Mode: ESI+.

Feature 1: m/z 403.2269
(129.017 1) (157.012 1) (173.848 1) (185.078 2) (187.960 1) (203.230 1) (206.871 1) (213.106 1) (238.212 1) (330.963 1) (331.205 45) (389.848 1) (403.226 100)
Tentative composition C18H36NaO8+. Class: Carboxylic acids and derivatives. Retention time: 384 s.
Annotated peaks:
- m/z 403.226 precursor
- m/z 331.205 C15H32NaO6+ loss of C3H4O2
Candidates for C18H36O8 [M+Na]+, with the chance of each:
- CCC(C)COCCOCCOCCOCCOCCOCCC(=O)O (0.30)
- CCCCCOCCOCCOCCOCCOCCOCCC(=O)O (0.24)
- other (0.46)

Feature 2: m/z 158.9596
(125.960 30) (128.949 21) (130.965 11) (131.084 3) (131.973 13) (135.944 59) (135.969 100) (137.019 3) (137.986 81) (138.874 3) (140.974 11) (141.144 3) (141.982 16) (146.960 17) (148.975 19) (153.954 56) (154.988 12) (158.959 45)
Reads as inorganic or metal-containing ion. Retention time: 391 s.

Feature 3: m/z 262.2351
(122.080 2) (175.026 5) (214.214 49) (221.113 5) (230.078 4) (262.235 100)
Tentative composition C14H32NO3+. Retention time: 387 s.
Annotated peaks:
- m/z 262.235 precursor
- m/z 214.214 C13H28NO+ loss of CH4O2

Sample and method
Instrument: Orbitrap Fusion
Preparation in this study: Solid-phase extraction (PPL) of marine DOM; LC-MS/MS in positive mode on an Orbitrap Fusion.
Method: positive mode MS2, Orbitrap Fusion
Run type: pooled QC
Title: DOM Interlab-LCMS 2021 - lab20
